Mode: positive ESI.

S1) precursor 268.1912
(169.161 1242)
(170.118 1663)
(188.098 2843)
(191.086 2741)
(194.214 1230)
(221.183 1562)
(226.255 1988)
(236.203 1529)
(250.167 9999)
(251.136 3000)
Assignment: Ion formula probably C15H26NO3+. This scan alone may not settle the call. RT 2.9 min.

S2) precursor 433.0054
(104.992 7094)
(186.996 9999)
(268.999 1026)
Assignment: Probably not a sample metabolite as such: salt cluster ion, C10H15O10Na6+. (p = 0.87). RT 2.6 min.

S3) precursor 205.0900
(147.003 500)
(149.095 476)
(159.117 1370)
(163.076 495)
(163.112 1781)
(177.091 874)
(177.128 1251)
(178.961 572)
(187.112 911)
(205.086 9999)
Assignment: Low-mass fragments fit 159.117 C12H15+. No confident formula. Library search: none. RT 1.9 min.

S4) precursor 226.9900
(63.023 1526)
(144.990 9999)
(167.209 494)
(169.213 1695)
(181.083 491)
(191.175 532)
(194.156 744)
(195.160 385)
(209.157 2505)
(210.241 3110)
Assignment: Likely inorganic or metal-containing ion. This scan alone may not settle the call. (p = 0.78). RT 2.8 min.

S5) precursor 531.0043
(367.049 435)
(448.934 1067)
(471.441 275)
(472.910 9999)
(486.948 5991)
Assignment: Likely inorganic or metal-containing ion. This scan alone may not settle the call. (p = 0.75). RT 2.7 min.

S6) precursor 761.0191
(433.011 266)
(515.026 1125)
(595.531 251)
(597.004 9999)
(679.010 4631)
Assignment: Probably not a sample metabolite as such: salt cluster ion, C18H27O18Na10+. This scan alone may not settle the call. (p = 0.84). RT 2.7 min.

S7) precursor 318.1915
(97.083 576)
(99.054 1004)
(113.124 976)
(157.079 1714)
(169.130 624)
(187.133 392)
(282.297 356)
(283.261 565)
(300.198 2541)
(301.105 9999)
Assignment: Ion formula probably C15H28NO6+. This scan alone may not settle the call. Much of the strong signal is not assigned to this ion. RT 3.8 min.

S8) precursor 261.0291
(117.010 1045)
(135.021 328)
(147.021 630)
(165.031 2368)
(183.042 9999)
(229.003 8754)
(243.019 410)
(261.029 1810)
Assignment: Likely metal adduct ion. (p = 0.72). RT 2.3 min.

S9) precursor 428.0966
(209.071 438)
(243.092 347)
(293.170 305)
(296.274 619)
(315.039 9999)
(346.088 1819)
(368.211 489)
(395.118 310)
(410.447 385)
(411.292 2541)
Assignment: Ion formula probably C21H23BrN3O2+. This scan alone may not settle the call. (p = 0.73). RT 2.5 min.
Fragment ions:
  315.039: C17H16BrO+ (C4H7N3O lost)
  209.071: C13H9N2O+

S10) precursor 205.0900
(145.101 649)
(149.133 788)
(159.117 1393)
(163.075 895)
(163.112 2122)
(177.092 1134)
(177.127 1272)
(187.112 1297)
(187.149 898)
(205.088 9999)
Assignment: No confident formula. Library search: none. RT 3.5 min.

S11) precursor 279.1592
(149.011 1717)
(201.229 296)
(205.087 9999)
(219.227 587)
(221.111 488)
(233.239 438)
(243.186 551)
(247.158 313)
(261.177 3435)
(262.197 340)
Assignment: Ion C16H23O4+, likely [M+H]+ of C16H22O4; structure open. RT 3.4 min.

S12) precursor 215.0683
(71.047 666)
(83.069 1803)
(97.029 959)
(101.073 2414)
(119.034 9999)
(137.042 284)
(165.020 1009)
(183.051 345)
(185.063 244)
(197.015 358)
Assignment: Ion formula probably C11H12NaO3+. This scan alone may not settle the call. Much of the strong signal is not assigned to this ion. RT 2.4 min.

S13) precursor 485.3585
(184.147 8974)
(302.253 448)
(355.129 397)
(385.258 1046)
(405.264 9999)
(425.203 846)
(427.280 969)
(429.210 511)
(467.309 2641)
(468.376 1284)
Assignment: Composition C26H49N2O6+; not identified further. This scan alone may not settle the call. RT 3.6 min.

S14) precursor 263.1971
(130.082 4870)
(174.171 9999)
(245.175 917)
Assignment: Composition C12H27N2O4+; not identified further. This scan alone may not settle the call. RT 3.0 min.

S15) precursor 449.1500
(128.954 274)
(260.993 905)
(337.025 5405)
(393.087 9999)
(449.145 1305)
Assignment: Mass differences fit C4H8 to 393.087. Formula candidates: C20H25N4O6S+ 0.13. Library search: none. RT 2.8 min.

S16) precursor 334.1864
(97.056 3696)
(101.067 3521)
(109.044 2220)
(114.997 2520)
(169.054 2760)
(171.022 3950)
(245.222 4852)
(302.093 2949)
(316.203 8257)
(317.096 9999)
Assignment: Composition C15H28NO7+; not identified further. This scan alone may not settle the call. Much of the strong signal is not assigned to this ion. RT 3.2 min.

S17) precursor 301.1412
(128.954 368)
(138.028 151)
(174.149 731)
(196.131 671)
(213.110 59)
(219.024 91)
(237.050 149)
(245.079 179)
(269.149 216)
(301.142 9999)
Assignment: Composition C16H22NaO4+; not identified further. This ion alone may not settle the call. RT 2.8 min.

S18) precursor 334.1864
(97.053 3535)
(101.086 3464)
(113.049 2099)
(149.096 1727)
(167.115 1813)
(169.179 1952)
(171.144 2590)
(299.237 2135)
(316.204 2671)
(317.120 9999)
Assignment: Composition C15H28NO7+; not identified further. This scan alone may not settle the call. Much of the strong signal is not assigned to this ion. RT 2.0 min.

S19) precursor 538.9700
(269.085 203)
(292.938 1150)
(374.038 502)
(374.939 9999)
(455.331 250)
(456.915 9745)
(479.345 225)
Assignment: Likely inorganic or metal-containing ion. (p = 0.80). RT 2.8 min.

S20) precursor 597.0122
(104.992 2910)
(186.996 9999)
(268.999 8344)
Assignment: Probably not a sample metabolite as such: salt cluster ion, C14H21O14Na8+. (p = 0.94). RT 2.7 min.

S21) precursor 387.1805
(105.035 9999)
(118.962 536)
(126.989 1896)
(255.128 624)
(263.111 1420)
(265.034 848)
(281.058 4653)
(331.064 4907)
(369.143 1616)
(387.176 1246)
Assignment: Ion formula probably C22H27O6+. This scan alone may not settle the call. Much of the strong signal is not assigned to this ion. RT 3.6 min.

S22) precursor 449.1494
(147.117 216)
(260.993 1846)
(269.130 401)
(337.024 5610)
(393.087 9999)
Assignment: Mass differences fit C4H8 to 393.087. Formula candidates: C20H25N4O6S+ 0.65. Top candidate: [M+H]+ of C20H24N4O6S. Assuming C20H25N4O6S+: peaks explained: 393.087 C16H17N4O6S+, 337.024 C12H9N4O6S+, 260.993 C6H5N4O6S+. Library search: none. RT 3.2 min.

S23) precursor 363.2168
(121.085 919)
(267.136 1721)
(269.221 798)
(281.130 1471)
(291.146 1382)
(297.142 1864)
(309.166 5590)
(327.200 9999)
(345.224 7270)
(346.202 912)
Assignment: Composition C21H31O5+; not identified further. This scan alone may not settle the call. Much of the strong signal is not assigned to this ion. RT 3.0 min.

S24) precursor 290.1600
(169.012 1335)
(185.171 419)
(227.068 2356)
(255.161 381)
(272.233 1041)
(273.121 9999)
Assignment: Composition C13H24NO6+; not identified further. This scan alone may not settle the call. RT 1.8 min.

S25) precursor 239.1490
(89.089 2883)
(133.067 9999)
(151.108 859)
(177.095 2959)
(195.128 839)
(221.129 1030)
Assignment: Composition C10H23O6+; not identified further. This scan alone may not settle the call. Much of the strong signal is not assigned to this ion. RT 2.4 min.

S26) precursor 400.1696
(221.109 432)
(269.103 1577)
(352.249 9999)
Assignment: Composition C21H26N3O3S+; not identified further. This scan alone may not settle the call. Much of the strong signal is not assigned to this ion. RT 2.9 min.

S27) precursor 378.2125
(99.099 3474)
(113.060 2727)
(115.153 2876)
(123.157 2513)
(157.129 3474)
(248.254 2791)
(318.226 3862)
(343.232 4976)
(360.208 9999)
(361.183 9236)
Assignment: Ion formula probably C17H32NO8+. This scan alone may not settle the call. RT 2.0 min.

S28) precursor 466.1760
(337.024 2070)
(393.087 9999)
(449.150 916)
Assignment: Formula candidates: C28H24N3O4+ 0.71. Assuming C28H24N3O4+: fragment formulas: 449.150 C28H21N2O4+, 393.087 C24H13N2O4+. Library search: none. RT 3.0 min.

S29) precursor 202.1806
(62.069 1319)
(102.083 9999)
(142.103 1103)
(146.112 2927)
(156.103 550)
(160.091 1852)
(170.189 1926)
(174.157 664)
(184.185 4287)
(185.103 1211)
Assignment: Ion formula probably C11H24NO2+. Much of the strong signal is not assigned to this ion. RT 2.9 min.

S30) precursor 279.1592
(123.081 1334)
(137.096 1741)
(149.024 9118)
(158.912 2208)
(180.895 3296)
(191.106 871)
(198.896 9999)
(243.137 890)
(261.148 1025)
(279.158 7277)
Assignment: Composition C16H23O4+; not identified further. RT 2.1 min.

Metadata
MS platform: LTQ Velos ETD
Sample: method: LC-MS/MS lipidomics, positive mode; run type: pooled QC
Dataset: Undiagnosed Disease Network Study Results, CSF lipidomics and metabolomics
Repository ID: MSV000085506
